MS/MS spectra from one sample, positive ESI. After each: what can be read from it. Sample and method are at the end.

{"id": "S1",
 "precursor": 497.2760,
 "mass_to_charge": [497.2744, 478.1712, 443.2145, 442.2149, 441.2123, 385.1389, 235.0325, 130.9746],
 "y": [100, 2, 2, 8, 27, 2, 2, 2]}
Best ion formula, uncertain: C26H34N8NaO+. This scan alone may not settle the call. (p = 0.78). tR 5.7 min.
Assigned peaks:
- 497.2744 precursor
- 441.2123 C22H26N8NaO+ loss of C4H8

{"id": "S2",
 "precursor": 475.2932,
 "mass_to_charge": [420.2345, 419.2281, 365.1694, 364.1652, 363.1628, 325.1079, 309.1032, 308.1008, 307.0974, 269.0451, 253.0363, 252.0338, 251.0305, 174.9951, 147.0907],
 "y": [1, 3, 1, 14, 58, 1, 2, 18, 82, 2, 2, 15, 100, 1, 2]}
Best ion formula, uncertain: C26H35N8O+. Another ion of the same compound would help confirm this. Some main peaks are unassigned, so the spectrum may be mixed. tR 5.7 min.

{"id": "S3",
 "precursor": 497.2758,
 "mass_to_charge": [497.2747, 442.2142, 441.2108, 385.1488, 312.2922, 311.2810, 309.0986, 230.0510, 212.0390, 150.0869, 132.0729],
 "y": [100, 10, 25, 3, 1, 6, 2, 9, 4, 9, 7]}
Best ion formula, uncertain: C26H34N8NaO+. This scan alone may not settle the call. (p = 0.78). tR 5.7 min.
Assigned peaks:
- 497.2747 precursor
- 441.2108 C22H26N8NaO+ loss of C4H8
- 385.1488 C18H18N8NaO+

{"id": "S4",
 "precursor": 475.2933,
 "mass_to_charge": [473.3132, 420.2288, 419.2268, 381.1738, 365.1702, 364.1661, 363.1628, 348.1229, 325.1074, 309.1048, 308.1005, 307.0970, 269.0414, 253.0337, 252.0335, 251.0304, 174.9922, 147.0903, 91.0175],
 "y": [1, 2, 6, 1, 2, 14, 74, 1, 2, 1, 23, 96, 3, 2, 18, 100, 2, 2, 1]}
Best ion formula, uncertain: C26H35N8O+. Another ion of the same compound would help confirm this. Some main peaks are unassigned, so the spectrum may be mixed. tR 5.7 min.

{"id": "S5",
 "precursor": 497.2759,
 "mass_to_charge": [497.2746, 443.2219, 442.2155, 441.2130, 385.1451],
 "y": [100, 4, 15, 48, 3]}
Best ion formula, uncertain: C27H37N4O5+. This scan alone may not settle the call. (p = 0.70). tR 5.8 min.
Assigned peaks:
- 497.2746 precursor
- 441.2130 C23H29N4O5+ loss of C4H8

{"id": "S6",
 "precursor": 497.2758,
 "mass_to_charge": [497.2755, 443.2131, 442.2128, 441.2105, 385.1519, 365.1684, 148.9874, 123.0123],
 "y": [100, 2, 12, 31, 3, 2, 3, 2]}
Best ion formula, uncertain: C27H37N4O5+. This scan alone may not settle the call. tR 5.8 min.

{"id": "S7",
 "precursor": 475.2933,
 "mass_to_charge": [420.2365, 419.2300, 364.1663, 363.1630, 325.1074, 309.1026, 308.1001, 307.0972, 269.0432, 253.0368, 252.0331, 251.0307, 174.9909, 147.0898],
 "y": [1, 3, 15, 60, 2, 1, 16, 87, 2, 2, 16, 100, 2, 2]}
Best ion formula, uncertain: C26H35N8O+. Another ion of the same compound would help confirm this. Some main peaks are unassigned, so the spectrum may be mixed. tR 5.9 min.

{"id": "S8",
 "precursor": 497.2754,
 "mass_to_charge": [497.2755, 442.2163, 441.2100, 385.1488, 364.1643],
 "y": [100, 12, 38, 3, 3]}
Best ion formula, uncertain: C27H37N4O5+. This scan alone may not settle the call. tR 5.9 min.

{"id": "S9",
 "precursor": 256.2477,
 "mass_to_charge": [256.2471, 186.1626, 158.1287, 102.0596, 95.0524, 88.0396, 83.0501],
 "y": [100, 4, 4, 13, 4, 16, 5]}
Formula: undetermined. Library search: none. tR 5.9 min.

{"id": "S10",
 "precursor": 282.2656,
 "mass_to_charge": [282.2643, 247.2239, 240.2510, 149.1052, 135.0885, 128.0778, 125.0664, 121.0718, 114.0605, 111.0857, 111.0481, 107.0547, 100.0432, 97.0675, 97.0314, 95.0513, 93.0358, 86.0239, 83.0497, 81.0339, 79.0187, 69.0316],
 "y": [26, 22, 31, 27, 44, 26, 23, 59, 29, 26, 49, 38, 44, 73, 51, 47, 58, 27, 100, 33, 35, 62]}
Fragments with one fitting formula: 81.0339 C5H5O+. Formula: undetermined. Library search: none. tR 6.0 min.

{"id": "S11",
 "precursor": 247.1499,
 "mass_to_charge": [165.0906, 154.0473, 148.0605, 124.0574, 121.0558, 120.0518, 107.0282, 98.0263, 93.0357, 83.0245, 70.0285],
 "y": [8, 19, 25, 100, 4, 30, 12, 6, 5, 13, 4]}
Formula: undetermined. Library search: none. tR 6.2 min.

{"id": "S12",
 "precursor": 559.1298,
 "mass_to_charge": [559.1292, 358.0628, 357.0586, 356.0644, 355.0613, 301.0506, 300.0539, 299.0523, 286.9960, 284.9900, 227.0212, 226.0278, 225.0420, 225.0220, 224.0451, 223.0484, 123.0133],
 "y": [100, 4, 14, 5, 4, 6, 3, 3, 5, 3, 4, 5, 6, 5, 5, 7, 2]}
Best ion formula, uncertain: C26H25ClN6NaO3S+. This scan alone may not settle the call. (p = 0.69). tR 6.2 min.
Assigned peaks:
- 559.1292 precursor
- 357.0586 C22H13O3S+
- 299.0523 C20H11OS+
- 123.0133 C6H5NS+•
Ranked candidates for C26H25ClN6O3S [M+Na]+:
- 8% N#CCCN(C1CCCC1)S(=O)(=O)c1ccc(Nc2ncc3c(n2)-c2ccc(Cl)cc2NC(=O)C3)cc1
- 3% [C-]#[N+]CCN(C1CCCC1)S(=O)(=O)c1ccc(Nc2ncc3c(n2)-c2ccc(Cl)cc2NC(=O)C3)cc1
- 89% something else

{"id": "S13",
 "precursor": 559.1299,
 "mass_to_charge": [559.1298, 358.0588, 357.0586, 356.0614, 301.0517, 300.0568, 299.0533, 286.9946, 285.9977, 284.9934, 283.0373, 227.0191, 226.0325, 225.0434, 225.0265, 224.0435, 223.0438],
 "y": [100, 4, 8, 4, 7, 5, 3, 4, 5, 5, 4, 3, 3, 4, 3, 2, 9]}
Best ion formula, uncertain: C26H25ClN6NaO3S+. This scan alone may not settle the call. (p = 0.69). tR 6.2 min.
Assigned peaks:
- 559.1298 precursor
- 357.0586 C22H13O3S+
- 356.0614 C18H15ClN3OS+
- 286.9946 C10H5ClN4NaO3+
- 285.9977 C9H4ClN6NaO2+•
- 226.0325 C13H8NOS+
- 224.0435 C10H7N3NaO2+
Ranked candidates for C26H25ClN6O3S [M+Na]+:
- 8% N#CCCN(C1CCCC1)S(=O)(=O)c1ccc(Nc2ncc3c(n2)-c2ccc(Cl)cc2NC(=O)C3)cc1
- 3% [C-]#[N+]CCN(C1CCCC1)S(=O)(=O)c1ccc(Nc2ncc3c(n2)-c2ccc(Cl)cc2NC(=O)C3)cc1
- 89% something else

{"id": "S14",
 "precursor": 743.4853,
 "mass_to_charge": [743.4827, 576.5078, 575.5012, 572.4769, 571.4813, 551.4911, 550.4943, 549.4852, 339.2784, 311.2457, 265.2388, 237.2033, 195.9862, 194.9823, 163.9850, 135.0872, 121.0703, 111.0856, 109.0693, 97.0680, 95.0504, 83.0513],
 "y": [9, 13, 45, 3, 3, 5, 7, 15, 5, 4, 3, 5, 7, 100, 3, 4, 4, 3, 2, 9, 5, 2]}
Best ion formula, uncertain: C38H73NaO10P+. tR 6.5 min.
Assigned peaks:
- 743.4827 precursor
- 575.5012 C35H68NaO4+
- 549.4852 C33H66NaO4+

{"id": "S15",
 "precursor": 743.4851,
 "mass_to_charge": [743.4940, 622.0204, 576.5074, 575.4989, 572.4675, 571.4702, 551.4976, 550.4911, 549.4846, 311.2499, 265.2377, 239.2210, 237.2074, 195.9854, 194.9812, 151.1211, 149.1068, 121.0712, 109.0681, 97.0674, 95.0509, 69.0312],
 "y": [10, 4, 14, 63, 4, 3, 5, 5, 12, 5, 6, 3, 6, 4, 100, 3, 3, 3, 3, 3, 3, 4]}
Best ion formula, uncertain: C38H73NaO10P+. tR 6.6 min.
Assigned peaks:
- 549.4846 C33H66NaO4+

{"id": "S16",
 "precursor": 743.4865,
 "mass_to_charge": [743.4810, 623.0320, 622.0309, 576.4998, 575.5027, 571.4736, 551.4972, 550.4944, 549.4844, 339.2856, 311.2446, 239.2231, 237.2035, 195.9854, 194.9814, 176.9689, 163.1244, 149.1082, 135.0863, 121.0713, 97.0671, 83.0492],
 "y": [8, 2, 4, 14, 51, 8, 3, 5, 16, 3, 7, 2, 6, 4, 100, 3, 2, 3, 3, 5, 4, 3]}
Best ion formula, uncertain: C38H73NaO10P+. tR 6.6 min.
Assigned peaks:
- 743.4810 precursor
- 571.4736 C37H63O4+
- 549.4844 C33H66NaO4+

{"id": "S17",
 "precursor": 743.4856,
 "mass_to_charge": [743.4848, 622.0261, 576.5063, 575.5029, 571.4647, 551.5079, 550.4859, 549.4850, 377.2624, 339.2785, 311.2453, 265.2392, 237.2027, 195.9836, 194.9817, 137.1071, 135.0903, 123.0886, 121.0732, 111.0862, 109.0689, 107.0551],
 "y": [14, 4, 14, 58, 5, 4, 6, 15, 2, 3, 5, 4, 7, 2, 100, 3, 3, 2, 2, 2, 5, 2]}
Best ion formula, uncertain: C38H73NaO10P+. tR 6.7 min.
Assigned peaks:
- 743.4848 precursor
- 549.4850 C33H66NaO4+

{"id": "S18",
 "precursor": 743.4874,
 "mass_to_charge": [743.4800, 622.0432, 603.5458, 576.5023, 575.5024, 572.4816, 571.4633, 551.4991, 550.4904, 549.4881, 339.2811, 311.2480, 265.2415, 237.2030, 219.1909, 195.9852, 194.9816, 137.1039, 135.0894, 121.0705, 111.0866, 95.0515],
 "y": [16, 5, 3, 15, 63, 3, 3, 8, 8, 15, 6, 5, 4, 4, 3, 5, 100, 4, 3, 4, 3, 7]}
Best ion formula, uncertain: C38H73NaO10P+. tR 6.7 min.
Assigned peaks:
- 743.4800 precursor
- 551.4991 C33H68NaO4+
- 549.4881 C35H65O4+

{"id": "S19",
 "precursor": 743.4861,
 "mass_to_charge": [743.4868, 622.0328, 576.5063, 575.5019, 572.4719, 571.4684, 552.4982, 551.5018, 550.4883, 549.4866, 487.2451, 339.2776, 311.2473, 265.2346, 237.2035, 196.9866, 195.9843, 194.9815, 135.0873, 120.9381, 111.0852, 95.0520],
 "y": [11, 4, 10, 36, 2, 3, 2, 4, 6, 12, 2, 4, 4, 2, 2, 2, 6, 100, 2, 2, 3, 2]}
Best ion formula, uncertain: C38H73NaO10P+. tR 6.8 min.

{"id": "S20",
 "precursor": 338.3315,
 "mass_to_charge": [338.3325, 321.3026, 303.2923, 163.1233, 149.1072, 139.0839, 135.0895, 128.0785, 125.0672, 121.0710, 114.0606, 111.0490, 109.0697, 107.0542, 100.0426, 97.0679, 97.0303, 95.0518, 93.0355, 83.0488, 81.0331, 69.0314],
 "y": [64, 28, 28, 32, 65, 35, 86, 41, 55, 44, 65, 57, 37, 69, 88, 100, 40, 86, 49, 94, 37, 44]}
Fragments with one fitting formula: 83.0488 C5H7O+, 81.0331 C5H5O+. Formula: undetermined. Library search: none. tR 6.8 min.

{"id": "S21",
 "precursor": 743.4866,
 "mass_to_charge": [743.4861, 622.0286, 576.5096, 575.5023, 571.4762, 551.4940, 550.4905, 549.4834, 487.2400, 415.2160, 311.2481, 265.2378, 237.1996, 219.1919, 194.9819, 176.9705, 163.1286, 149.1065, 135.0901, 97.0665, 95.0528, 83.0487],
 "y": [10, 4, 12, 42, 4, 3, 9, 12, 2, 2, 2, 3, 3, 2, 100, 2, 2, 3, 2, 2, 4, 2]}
Best ion formula, uncertain: C38H73NaO10P+. tR 6.8 min.
Assigned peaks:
- 743.4861 precursor
- 549.4834 C33H66NaO4+

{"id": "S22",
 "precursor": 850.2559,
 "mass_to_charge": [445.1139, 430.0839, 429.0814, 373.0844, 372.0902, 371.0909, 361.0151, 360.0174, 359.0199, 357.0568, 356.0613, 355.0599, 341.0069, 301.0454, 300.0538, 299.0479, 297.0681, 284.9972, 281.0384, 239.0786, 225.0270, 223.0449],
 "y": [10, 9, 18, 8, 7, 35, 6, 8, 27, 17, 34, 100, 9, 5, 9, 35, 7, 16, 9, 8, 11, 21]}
Best ion formula, uncertain: C42H44NO18+. Another ion of the same compound would help confirm this. (p = 0.82). tR 7.6 min.
Assigned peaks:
- 445.1139 C22H21O10+
- 429.0814 C21H17O10+
- 371.0909 C23H15O5+
- 284.9972 C6H7NO12+•
- 225.0270 C9H7NO6+•
- 223.0449 C7H11O8+

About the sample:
Species named by the depositors: Skin microbe isolates
Acquired on: impact HD
Medium: TSB
Setting: human skin isolate
Material: culture extract of skin isolate
Extract: SPE HLB, 100% MeOH elution
Project: Human Skin Microbiome Isolates
